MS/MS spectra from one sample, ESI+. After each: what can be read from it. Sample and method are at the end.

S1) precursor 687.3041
655.2784 [24] C36H39N4O8+ (CH4O lost)
637.2643 [19] C36H37N4O7+ (CH6O2 lost)
623.2498 [27] C35H35N4O7+ (C2H8O2 lost)
605.2392 [20] C35H33N4O6+ (C2H10O3 lost)
587.2266 [19] C34H35O9+
561.2458 [16] C31H35N3O7+•
472.1823 [16]
459.1689 [33]
458.1660 [100]
441.1594 [26]
440.1538 [94] C18H24N4O9+•
413.1622 [16]
412.1574 [32] C17H24N4O8+•
372.1631 [16]
Annotation: Tentative composition C37H43N4O9+. A better scan would help confirm this. Retention time: 3.5 min.

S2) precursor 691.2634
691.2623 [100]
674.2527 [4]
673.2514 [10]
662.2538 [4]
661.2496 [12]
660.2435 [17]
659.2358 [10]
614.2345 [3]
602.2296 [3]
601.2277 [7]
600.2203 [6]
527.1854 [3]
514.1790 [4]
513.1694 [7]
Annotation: Precursor loses H2O to 673.2514, CH4O to 659.2358. Formula: undetermined. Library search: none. Retention time: 2.9 min.

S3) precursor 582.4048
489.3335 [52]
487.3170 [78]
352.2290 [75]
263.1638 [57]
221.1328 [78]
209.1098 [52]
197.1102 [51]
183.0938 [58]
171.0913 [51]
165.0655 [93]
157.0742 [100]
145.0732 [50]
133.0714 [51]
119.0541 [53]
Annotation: Small ions: 171.0913 C11H11N2+. Formula: undetermined. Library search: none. Retention time: 4.1 min.

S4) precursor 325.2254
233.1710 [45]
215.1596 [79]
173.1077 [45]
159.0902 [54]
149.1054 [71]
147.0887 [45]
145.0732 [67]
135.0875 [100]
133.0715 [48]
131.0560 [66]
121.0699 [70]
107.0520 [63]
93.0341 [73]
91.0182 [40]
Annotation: Small ions: 173.1077 C11H13N2+. Formula: undetermined. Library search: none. Retention time: 3.2 min.

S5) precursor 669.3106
669.3115 [100] precursor
644.2454 [1]
643.2347 [1]
509.2499 [1]
508.2564 [6]
507.2548 [17] C25H40NaO9+
343.1268 [1]
311.1273 [1] C19H19O4+
237.1268 [1] C17H17O+
231.1579 [1]
184.0504 [1]
121.0708 [1]
111.0495 [1]
104.0763 [1]
Annotation: C31H50NaO14+; most likely C31H50O14 as [M+Na]+. No structure assigned. Retention time: 3.0 min.

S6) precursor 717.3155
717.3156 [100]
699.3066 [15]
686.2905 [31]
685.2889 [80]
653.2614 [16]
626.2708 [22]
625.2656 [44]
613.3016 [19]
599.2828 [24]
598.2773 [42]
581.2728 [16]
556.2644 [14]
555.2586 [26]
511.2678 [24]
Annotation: Precursor loses CH4O to 685.2889. Ranked ion formulas (unconfirmed): C39H49N4O5S2+, score 0.78. The first would be C39H48N4O5S2 as [M+H]+. If C39H49N4O5S2+: fragments: 685.2889 C38H45N4O4S2+, 653.2614 C37H41N4O3S2+, 625.2656 C36H41N4O2S2+, 598.2773 C32H44N3O4S2+, 511.2678 C34H39O2S+. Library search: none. Retention time: 3.8 min.

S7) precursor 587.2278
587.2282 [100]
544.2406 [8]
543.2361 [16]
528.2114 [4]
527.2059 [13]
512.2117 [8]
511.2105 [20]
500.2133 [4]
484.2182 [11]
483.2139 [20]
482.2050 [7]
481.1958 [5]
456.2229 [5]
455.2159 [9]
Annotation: Precursor loses CO2 to 543.2361, C2H4O2 to 527.2059. Ranked ion formulas (unconfirmed): C26H39N2O11S+, score 0.27. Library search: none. Retention time: 4.0 min.

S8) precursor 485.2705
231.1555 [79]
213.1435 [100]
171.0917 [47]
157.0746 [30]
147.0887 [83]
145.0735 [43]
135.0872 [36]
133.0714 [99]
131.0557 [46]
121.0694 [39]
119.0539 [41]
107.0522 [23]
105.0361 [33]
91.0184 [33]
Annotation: Small ions: 171.0917 C11H11N2+. Formula: undetermined. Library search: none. Retention time: 3.1 min.

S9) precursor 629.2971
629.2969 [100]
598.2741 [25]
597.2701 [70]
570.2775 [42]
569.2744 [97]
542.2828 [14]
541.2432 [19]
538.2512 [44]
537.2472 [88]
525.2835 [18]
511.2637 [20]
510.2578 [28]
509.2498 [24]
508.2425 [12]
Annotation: Precursor loses CH4O to 597.2701, C2H4O2 to 569.2744. Formula: undetermined. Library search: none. Retention time: 4.1 min.

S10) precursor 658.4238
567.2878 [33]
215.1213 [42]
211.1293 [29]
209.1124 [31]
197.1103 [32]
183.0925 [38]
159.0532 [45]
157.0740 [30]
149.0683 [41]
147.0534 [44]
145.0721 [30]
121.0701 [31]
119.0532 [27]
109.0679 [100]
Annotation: Formula: undetermined. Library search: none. Retention time: 3.9 min.

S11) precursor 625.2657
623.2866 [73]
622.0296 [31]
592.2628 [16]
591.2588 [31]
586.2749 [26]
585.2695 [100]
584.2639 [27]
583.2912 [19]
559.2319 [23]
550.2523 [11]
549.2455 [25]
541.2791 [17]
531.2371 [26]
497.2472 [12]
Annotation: Tentative composition C35H37N4O7+. A better scan would help confirm this. Retention time: 4.0 min.

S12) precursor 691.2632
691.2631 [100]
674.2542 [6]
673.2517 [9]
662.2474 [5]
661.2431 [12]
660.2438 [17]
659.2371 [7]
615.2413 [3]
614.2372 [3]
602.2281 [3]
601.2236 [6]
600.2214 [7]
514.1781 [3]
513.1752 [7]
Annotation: Precursor loses H2O to 673.2517, CH4O to 659.2371. Ranked ion formulas (unconfirmed): C38H40N2NaO9+, score 0.57. The first would be C38H40N2O9 as [M+Na]+. If C38H40N2NaO9+: peaks explained: 673.2517 C38H38N2NaO8+, 659.2371 C37H36N2NaO8+, 601.2236 C38H33O7+. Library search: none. Retention time: 2.9 min.

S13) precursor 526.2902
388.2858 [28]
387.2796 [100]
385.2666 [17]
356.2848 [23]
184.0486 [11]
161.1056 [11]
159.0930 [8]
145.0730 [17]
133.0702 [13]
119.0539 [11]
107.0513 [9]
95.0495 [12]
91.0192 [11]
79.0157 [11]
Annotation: Small ions: 95.0495 C6H7O+. Formula: undetermined. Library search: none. Retention time: 3.3 min.

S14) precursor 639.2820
639.2806 [79] precursor
622.2764 [19]
580.2678 [18]
566.2464 [41]
565.2431 [100] C33H33N4O5+ (C3H6O2 lost)
552.2704 [10]
537.2481 [26] C32H33N4O4+
536.2423 [18] C34H34NO5+
535.2644 [10]
535.2338 [10] C32H31N4O4+
521.2137 [19]
492.2467 [10]
477.2258 [22]
420.2263 [11] C22H32N2O6+•
Annotation: C36H39N4O7+; most likely C36H38N4O7 as [M+H]+. No structure assigned. Likely class: Tetrapyrroles and derivatives. Retention time: 4.0 min.

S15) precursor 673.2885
673.2886 [17] precursor
642.2651 [41]
641.2614 [100] C35H37N4O8+ (CH4O lost)
614.2682 [17]
613.2664 [42] C34H37N4O7+ (C2H4O2 lost)
582.2412 [16]
581.2385 [44] C33H33N4O6+ (C3H8O3 lost)
554.2486 [12] C29H36N3O8+
553.2419 [14]
549.2114 [28] C31H33O9+
492.2085 [25] C34H26N3O+
432.1848 [13] C17H28N4O9+•
404.1894 [35]
253.1162 [12]
Annotation: C36H41N4O9+; most likely C36H40N4O9 as [M+H]+. No structure assigned. Retention time: 3.5 min.

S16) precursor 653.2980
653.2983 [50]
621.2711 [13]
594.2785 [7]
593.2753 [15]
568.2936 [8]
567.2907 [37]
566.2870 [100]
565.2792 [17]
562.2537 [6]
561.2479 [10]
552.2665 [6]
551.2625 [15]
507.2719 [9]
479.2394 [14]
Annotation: C37H41N4O7+; most likely C37H40N4O7 as [M+H]+. No structure assigned. Retention time: 4.2 min.

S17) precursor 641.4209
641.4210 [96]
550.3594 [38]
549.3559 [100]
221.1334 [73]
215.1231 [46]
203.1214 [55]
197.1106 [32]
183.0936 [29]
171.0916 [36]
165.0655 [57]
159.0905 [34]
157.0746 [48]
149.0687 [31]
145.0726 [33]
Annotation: Small ions: 171.0916 C11H11N2+. Formula: undetermined. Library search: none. Retention time: 3.3 min.

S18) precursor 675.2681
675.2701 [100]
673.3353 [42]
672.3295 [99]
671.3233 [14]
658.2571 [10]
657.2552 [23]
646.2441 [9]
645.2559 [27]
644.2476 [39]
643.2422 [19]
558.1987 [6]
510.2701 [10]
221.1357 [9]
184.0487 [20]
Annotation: Precursor loses H2O to 657.2552, CH2O to 645.2559, CH4O to 643.2422. Formula: undetermined. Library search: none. Retention time: 3.0 min.

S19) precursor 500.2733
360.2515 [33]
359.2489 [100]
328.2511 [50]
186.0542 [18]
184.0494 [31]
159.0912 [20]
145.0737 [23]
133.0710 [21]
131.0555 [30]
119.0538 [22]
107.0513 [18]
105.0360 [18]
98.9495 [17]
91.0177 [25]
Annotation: Small ions: 159.0912 C10H11N2+. Commonly read as 159.0912 (tryptophan immonium), though other structures fit. Formula: undetermined. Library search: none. Retention time: 3.2 min.

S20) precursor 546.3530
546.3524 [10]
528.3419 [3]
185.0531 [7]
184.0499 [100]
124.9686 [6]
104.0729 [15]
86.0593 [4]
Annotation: Ranked ion formulas (unconfirmed): C26H54NNaO7P+, score 0.70. The first would be C26H54NO7P as [M+Na]+. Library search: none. Retention time: 3.4 min.

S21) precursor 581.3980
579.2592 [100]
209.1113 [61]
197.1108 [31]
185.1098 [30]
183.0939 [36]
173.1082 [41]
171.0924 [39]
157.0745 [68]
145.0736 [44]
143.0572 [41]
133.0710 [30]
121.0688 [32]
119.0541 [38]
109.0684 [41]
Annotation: Formula: undetermined. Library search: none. Retention time: 3.8 min.

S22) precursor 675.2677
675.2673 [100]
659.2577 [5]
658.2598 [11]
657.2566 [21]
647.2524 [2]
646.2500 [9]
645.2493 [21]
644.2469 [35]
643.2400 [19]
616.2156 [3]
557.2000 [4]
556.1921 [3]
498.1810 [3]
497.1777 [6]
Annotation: Precursor loses H2O to 657.2566, CH4O to 643.2400. Formula: undetermined. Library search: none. Retention time: 3.0 min.

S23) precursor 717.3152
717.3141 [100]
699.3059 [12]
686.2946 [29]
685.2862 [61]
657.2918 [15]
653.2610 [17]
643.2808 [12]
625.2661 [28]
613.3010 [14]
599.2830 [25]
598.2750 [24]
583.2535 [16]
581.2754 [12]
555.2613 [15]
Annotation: Precursor loses CH4O to 685.2862, C2H4O2 to 657.2918, C6H10O5 to 555.2613. Formula: undetermined. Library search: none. Retention time: 3.8 min.

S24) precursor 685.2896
685.2892 [100] precursor
655.2767 [15] C36H39N4O8+ (CH2O lost)
653.2578 [25]
635.2503 [26] C36H35N4O7+ (CH6O2 lost)
627.2841 [23]
612.2576 [16]
611.2524 [22] C36H37NO8+•
609.2636 [12]
595.2556 [22] C34H35N4O6+ (C3H6O3 lost)
594.2466 [24]
593.2427 [12] C36H35NO7+•
580.2729 [18]
580.2274 [13] C30H34N3O9+
553.2410 [14] C29H35N3O8+•
Annotation: Tentative composition C37H41N4O9+. A better scan would help confirm this. Retention time: 3.7 min.

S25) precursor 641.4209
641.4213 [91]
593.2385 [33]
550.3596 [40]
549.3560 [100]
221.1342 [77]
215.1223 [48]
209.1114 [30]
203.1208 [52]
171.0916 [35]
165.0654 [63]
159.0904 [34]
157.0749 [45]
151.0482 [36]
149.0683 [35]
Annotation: Small ions: 171.0916 C11H11N2+, 165.0654 C8H9N2O2+. Formula: undetermined. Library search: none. Retention time: 3.3 min.

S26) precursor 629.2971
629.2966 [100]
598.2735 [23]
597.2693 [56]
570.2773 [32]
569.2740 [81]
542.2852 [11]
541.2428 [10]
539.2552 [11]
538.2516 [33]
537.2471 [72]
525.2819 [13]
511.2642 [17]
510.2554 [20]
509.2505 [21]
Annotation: Precursor loses CH4O to 597.2693, C2H4O2 to 569.2740. Formula: undetermined. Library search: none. Retention time: 4.2 min.

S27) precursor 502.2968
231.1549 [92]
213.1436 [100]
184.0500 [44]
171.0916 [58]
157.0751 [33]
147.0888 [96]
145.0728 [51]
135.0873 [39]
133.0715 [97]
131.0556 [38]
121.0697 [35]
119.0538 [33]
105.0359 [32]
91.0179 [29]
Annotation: Small ions: 171.0916 C11H11N2+. Formula: undetermined. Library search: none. Retention time: 3.1 min.

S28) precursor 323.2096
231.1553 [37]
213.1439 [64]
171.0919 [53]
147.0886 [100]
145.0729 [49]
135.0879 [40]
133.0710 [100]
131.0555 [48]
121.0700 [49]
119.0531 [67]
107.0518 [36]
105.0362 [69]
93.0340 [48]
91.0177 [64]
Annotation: Small ions: 171.0919 C11H11N2+, 93.0340 C6H5O+. Formula: undetermined. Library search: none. Retention time: 3.1 min.

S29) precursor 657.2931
626.2690 [25]
625.2661 [60] C35H37N4O7+ (CH4O lost)
614.3057 [43]
613.3020 [100] C35H41N4O6+ (CO2 lost)
598.2744 [50]
597.2704 [76] C34H37N4O6+ (C2H4O2 lost)
581.2750 [51] C34H37N4O5+ (C2H4O3 lost)
553.2779 [37]
538.2530 [53] C29H36N3O7+
537.2479 [81]
521.2510 [24] C29H35N3O6+•
511.2654 [42]
510.2578 [33]
494.2613 [26]
Annotation: Tentative composition C36H41N4O8+. This ion alone may not settle the call. Retention time: 4.1 min.

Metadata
Species: Pseudo-nitzschia multistriata
Acquired on: impact HD
Material: cells (endometabolome)
Data set: Pseudo-nitzschia multistriata
